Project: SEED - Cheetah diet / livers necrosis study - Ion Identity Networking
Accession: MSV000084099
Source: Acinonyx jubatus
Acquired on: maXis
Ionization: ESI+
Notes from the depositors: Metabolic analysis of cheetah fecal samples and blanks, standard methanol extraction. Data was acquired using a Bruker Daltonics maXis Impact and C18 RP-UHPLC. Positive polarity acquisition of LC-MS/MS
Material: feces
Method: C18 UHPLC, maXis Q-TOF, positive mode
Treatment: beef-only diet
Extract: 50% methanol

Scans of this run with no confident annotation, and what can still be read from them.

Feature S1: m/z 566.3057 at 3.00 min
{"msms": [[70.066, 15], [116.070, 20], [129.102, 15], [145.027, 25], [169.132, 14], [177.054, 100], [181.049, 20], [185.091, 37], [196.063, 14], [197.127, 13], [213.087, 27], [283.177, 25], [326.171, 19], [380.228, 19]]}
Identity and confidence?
Small ions: 129.102 C6H13N2O+, 116.070 C5H10NO2+, 70.066 C4H8N+. No confident formula. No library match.

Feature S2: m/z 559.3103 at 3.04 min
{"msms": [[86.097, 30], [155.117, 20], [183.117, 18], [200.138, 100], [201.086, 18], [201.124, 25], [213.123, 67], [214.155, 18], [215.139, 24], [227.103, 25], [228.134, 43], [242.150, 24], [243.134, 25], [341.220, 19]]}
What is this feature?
Assigned ions: 228.134 C10H18N3O3+, 227.103 C11H11N6+, 215.139 C10H19N2O3+, 213.123 C10H17N2O3+, 200.138 C9H18N3O2+, 86.097 C5H12N+. Likely formula C24H42N6O9 ([M+H]+, ion C24H43N6O9+).

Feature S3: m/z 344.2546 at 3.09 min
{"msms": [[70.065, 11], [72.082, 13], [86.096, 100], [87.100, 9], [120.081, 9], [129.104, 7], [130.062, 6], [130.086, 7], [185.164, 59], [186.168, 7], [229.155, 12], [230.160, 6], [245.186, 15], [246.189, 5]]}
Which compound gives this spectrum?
Peaks explained: 245.186 C12H25N2O3+, 229.155 C11H21N2O3+, 185.164 C10H21N2O+, 120.081 C8H10N+, 86.096 C5H12N+, 70.065 C4H8N+. [M+H]+ of C17H33N3O4; a weak lead is Val-Leu-Ile, CCC(C)C(NC(=O)C(CC(C)C)NC(=O)C(N)C(C)C)C(=O)O or something close to it. Class: Polypeptides.
Candidates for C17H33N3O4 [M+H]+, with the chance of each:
- Val-Ile-Ile, CCC(C)C(NC(=O)C(NC(=O)C(N)C(C)C)C(C)CC)C(=O)O (6%)
- Val-Ile-Leu, CCC(C)C(NC(=O)C(N)C(C)C)C(=O)NC(CC(C)C)C(=O)O (4%)
- Val-Leu-Ile, CCC(C)C(NC(=O)C(CC(C)C)NC(=O)C(N)C(C)C)C(=O)O (3%)
- something else (87%)

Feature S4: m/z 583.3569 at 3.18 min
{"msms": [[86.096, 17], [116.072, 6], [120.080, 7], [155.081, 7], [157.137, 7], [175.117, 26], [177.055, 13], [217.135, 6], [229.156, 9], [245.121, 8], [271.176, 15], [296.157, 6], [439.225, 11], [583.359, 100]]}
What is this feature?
Small ions: 155.081 C7H11N2O2+, 120.080 C8H10N+, 86.096 C5H12N+. No confident formula. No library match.

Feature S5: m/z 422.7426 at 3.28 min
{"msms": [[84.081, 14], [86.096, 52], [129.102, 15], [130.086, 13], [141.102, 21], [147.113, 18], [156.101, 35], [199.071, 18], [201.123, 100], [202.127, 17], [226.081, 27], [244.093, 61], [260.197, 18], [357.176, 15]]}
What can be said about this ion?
Small ions: 147.113 C6H15N2O2+, 141.102 C7H13N2O+, 130.086 C6H12NO2+, 129.102 C6H13N2O+, 86.096 C5H12N+. No confident formula. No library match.

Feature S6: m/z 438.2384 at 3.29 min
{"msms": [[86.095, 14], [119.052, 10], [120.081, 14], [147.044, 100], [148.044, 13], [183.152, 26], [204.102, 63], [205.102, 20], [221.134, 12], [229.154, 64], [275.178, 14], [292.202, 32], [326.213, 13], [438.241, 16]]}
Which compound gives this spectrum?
Peaks explained: 292.202 C16H26N3O2+, 229.154 C11H21N2O3+, 204.102 C12H14NO2+, 147.044 C9H7O2+. [M+H]+ of C25H31N3O4, probably Dicoumaroyl Spermidine, O=C(C=Cc1ccc(O)cc1)NCCCCNCCCNC(=O)C=Cc1ccc(O)cc1.
Candidates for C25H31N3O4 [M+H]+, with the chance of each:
- Dicoumaroyl Spermidine, O=C(C=Cc1ccc(O)cc1)NCCCCNCCCNC(=O)C=Cc1ccc(O)cc1 (70%)
- O=C1CC(c2ccc(O)cc2)NCCCN(C(=O)C=Cc2ccc(O)cc2)CCCCN1 (7%)
- something else (23%)

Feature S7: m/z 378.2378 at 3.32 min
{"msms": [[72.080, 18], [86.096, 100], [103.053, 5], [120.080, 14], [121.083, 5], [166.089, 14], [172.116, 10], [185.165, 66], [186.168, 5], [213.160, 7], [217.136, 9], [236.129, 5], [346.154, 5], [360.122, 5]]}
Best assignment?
Fragments: 185.165 C10H21N2O+, 120.080 C8H10N+, 86.096 C5H12N+, 72.080 C4H10N+. [M+H]+ of C20H31N3O4; a weak lead is Val-Ile-Phe, CCC(C)C(NC(=O)C(N)C(C)C)C(=O)NC(Cc1ccccc1)C(=O)O or something close to it. Class: Polypeptides.
Candidates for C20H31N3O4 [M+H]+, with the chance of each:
- Val-Leu-Phe, CC(C)CC(NC(=O)C(N)C(C)C)C(=O)NC(Cc1ccccc1)C(=O)O (19%)
- Val-Ile-Phe, CCC(C)C(NC(=O)C(N)C(C)C)C(=O)NC(Cc1ccccc1)C(=O)O (8%)
- something else (73%)

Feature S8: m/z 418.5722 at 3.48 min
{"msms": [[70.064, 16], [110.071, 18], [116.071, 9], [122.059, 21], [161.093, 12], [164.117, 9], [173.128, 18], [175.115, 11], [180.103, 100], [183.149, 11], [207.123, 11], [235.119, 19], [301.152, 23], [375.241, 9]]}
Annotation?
Small ions: 164.117 C9H14N3+, 116.071 C5H10NO2+, 110.071 C5H8N3+. No confident formula. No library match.

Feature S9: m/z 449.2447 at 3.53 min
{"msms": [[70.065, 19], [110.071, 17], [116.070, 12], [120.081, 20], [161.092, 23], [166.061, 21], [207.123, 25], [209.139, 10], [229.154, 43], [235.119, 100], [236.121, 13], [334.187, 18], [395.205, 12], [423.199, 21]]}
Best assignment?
Likely magnesium adduct ion: MgC17H37N4O8+.

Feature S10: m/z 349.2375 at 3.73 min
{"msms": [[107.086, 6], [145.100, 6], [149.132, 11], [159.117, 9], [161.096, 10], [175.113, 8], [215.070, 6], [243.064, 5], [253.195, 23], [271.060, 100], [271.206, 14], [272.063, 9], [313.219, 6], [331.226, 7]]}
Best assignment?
Fragments: 271.206 C19H27O+, 253.195 C19H25+, 149.132 C11H17+. Likely formula C21H32O4 ([M+H]+, ion C21H33O4+). Much of the strong signal is not assigned to this ion.

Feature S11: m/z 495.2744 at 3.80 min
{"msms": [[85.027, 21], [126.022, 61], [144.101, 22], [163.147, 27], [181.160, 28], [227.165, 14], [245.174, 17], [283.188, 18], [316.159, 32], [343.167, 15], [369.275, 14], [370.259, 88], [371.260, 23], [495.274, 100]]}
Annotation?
Peaks explained: 370.259 C20H36NO5+, 163.147 C12H19+, 144.101 C7H14NO2+, 126.022 C2H8NO3S+. Likely formula C22H42N2O8S ([M+H]+, ion C22H43N2O8S+).
Candidates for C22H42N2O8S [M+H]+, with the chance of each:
- C[N+](C)(C)CC(CC(=O)[O-])OC(=O)CCCCCCCCCCCC(=O)NCCS(=O)(=O)O (in silico) (21%)
- something else (79%)

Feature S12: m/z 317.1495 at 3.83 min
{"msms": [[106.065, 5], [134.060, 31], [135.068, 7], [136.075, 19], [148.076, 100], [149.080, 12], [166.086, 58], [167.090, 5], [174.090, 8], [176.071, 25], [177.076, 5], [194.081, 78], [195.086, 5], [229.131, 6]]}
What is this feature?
Fragments: 194.081 C10H12NO3+, 176.071 C10H10NO2+, 166.086 C9H12NO2+, 148.076 C9H10NO+, 136.075 C8H10NO+, 134.060 C8H8NO+. Likely formula C17H20N2O4 ([M+H]+, ion C17H21N2O4+).
Candidates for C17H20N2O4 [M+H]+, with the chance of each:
- Cc1c(C=O)[nH]c(Cc2[nH]c(C=O)c(C)c2CCC(=O)O)c1C (in silico) (13%)
- Cc1c(C=O)[nH]c(Cc2[nH]c(C=O)c(CCC(=O)O)c2C)c1C (in silico) (3%)
- something else (84%)

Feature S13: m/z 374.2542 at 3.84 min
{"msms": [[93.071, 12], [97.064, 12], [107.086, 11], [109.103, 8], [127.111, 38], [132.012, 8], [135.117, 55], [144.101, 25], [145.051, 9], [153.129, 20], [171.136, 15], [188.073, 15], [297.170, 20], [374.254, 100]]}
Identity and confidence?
Fragment formulas: 144.101 C7H14NO2+, 135.117 C10H15+, 127.111 C8H15O+. Likely formula C19H35NO6 ([M+H]+, ion C19H36NO6+).
Candidates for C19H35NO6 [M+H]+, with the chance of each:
- CCCCCC(O)C1CCC(CC(=O)OC(CC(=O)[O-])C[N+](C)(C)C)O1 (in silico) (12%)
- something else (88%)

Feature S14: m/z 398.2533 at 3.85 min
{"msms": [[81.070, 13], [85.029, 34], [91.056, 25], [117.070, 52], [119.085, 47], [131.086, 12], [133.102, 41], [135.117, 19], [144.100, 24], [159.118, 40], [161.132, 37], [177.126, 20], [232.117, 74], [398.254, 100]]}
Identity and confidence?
Small ions: 161.132 C12H17+, 133.102 C10H13+, 119.085 C9H11+, 117.070 C9H9+, 85.029 C4H5O2+. No confident formula. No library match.

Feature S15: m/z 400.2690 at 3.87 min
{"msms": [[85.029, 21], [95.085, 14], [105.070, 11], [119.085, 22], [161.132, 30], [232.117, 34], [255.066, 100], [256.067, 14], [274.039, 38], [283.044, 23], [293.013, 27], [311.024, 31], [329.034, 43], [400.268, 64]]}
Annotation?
Ion formula C21H38NO6+; adduct and structure open. A better scan would help confirm this. Much of the strong signal is not assigned to this ion.

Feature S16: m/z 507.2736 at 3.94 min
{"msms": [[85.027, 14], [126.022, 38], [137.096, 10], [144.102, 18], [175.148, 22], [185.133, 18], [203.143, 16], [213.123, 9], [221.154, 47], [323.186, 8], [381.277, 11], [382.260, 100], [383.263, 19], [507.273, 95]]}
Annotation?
Fragment formulas: 382.260 C21H36NO5+, 175.148 C13H19+, 126.022 C2H8NO3S+. Tentative composition C23H43N2O8S+.

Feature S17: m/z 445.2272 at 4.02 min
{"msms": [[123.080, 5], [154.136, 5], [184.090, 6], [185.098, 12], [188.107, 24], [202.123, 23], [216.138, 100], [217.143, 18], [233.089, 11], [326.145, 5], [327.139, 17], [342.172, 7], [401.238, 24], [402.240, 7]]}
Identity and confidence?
Losses from the precursor: CO2 to 401.238. Small ions: 123.080 C8H11O+. No confident formula. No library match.

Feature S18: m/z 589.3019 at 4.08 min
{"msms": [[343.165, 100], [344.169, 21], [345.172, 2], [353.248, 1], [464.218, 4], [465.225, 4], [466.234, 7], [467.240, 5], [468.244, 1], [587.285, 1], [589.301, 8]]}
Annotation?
Fragment formulas: 466.234 C26H32N3O5+, 464.218 C26H30N3O5+, 343.165 C19H23N2O4+. [M+H]+ of C33H40N4O6; best candidate, uncertain: C=CC1=C(C)C(CC2=NC(=Cc3[nH]c(CC4NC(=O)C(C)=C4CC)c(C)c3CCC(=O)O)C(CCC(=O)O)=C2C)NC1=O.
Candidates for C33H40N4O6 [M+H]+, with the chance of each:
- C=CC1=C(C)C(CC2=NC(=Cc3[nH]c(CC4NC(=O)C(C)=C4CC)c(C)c3CCC(=O)O)C(CCC(=O)O)=C2C)NC1=O (55%)
- something else (45%)

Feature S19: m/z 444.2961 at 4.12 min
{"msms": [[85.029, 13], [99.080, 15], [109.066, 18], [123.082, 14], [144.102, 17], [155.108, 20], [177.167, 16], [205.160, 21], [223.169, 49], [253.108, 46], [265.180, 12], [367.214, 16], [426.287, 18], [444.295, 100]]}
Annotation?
Small ions: 144.102 C7H14NO2+, 99.080 C6H11O+, 85.029 C4H5O2+. No confident formula. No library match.

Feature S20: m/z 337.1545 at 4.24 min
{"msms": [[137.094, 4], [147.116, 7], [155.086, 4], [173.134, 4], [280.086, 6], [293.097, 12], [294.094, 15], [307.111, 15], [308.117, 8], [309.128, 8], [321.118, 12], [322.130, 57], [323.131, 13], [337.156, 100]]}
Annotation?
Tentative composition C20H21N2O3+. A better scan would help confirm this.

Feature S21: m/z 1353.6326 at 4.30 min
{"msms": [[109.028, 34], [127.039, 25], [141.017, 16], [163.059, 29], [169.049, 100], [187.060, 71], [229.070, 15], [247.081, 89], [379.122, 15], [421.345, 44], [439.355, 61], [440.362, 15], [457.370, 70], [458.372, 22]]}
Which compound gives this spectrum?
Fragments: 247.081 C10H15O7+, 169.049 C8H9O4+. Likely formula C63H100O31 ([M+H]+, ion C63H101O31+).
Candidates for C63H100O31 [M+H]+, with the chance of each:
- CC(=O)OCC1OC(OC2C(O)COC(OC3C(O)C(C)(C)CC4C5=CCC6C7(C)CCC(OC8OC(C(=O)O)C(O)C(O)C8OC8OC(CO)C(O)C(O)C8OC8OC(CO)C(O)C(O)C8O)C(C)(CO)C7CCC6(C)C5(C)CCC43C)C2O)C(O)C(O)C1OC(C)=O (in silico) (7%)
- CC(=O)OCC1OC(OC2C(O)COC(OC3C(O)C(C)(C)CC4C5=CCC6C7(C)CCC(OC8OC(C(=O)O)C(O)C(O)C8OC8OC(CO)C(O)C(O)C8OC8OC(CO)C(O)C(O)C8O)C(C)(CO)C7CCC6(C)C5(C)CCC43C)C2O)C(O)C(OC(C)=O)C1O (in silico) (5%)
- something else (88%)

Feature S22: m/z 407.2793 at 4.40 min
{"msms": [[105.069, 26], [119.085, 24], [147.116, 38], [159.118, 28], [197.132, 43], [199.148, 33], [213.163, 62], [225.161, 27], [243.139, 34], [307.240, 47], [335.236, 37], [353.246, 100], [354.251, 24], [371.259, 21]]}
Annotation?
Losses from the precursor: 3 H2O to 353.246. Fragments: 353.246 C24H33O2+, 335.236 C24H31O+, 213.163 C16H21+, 199.148 C15H19+, 197.132 C15H17+, 147.116 C11H15+. [M+H]+ of C24H38O5, probably 3-alpha-7-beta-12-keto, CC(CCC(=O)O)C1CCC2C3C(O)CC4CC(O)CCC4(C)C3CC(=O)C12C. Class: Steroids and steroid derivatives.
Candidates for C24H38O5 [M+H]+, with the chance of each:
- 3-alpha-7-beta-12-keto, CC(CCC(=O)O)C1CCC2C3C(O)CC4CC(O)CCC4(C)C3CC(=O)C12C (78%)
- CC(CCC(=O)O)C1CC(=O)C2C3CCC4CC(O)CCC4(C)C3CC(O)C12C (3%)
- something else (19%)

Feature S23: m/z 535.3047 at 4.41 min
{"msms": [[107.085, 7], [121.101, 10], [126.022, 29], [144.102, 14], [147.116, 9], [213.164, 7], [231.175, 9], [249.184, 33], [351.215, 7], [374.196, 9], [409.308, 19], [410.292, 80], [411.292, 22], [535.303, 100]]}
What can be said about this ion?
Main product ions: 410.292 C20H44NO5S+, 249.184 C16H25O2+. Tentative composition C25H47N2O8S+.
Candidates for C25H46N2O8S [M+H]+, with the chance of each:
- C[N+](C)(C)CC(CC(=O)[O-])OC(=O)CCCCCCCC=CCCCCCC(=O)NCCS(=O)(=O)O (in silico) (22%)
- something else (78%)

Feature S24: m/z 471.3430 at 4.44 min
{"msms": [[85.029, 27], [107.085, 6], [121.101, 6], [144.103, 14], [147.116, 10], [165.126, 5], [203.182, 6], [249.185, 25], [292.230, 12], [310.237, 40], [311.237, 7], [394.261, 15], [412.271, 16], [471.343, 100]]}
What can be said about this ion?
Fragments: 311.237 C22H31O+, 310.237 C18H32NO3+, 249.185 C16H25O2+, 147.116 C11H15+, 144.103 C7H14NO2+, 85.029 C4H5O2+. Tentative composition C25H47N2O6+.

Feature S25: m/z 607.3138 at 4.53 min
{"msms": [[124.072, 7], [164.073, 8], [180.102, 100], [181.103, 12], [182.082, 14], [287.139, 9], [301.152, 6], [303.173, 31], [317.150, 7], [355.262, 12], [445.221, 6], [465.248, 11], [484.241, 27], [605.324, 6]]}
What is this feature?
Assigned ions: 465.248 C26H33N4O4+, 355.262 C24H35O2+, 317.150 C17H21N2O4+, 287.139 C16H19N2O3+, 182.082 C9H12NO3+, 180.102 C10H14NO2+. Likely formula C33H42N4O7 ([M+H]+, ion C33H43N4O7+).

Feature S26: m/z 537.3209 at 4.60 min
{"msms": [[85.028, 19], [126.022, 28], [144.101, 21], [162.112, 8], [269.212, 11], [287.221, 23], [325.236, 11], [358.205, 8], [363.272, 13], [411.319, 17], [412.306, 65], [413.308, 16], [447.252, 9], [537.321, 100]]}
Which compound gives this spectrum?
Assigned ions: 412.306 C23H42NO5+, 287.221 C16H31O4+, 126.022 C2H8NO3S+. Likely formula C25H48N2O8S ([M+H]+, ion C25H49N2O8S+). Class: Fatty Acyls.
Candidates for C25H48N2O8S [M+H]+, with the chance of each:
- C[N+](C)(C)CC(CC(=O)[O-])OC(=O)CCCCCCCCCCCCCCC(=O)NCCS(=O)(=O)O (in silico) (22%)
- something else (78%)

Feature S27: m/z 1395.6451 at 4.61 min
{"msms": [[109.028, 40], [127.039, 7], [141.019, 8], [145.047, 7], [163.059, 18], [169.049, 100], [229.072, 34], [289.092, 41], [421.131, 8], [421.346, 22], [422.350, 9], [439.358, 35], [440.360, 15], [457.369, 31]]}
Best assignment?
Small ions: 169.049 C8H9O4+, 127.039 C6H7O3+. No confident formula. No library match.

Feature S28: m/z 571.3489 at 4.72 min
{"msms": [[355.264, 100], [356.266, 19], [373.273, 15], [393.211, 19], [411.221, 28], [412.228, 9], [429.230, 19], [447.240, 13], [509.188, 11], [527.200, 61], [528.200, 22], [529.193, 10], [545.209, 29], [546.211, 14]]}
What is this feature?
Assigned ions: 411.221 C18H35O10+, 393.211 C18H33O9+. Likely formula C30H50O10 ([M+H]+, ion C30H51O10+). Much of the strong signal is not assigned to this ion.

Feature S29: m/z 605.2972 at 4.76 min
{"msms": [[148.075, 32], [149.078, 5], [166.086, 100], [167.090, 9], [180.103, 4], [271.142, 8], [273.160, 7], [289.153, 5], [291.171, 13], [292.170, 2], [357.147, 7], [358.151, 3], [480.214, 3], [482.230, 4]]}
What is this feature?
Assigned ions: 166.086 C9H12NO2+, 148.075 C9H10NO+. Likely formula C33H40N4O7 ([M+H]+, ion C33H41N4O7+).
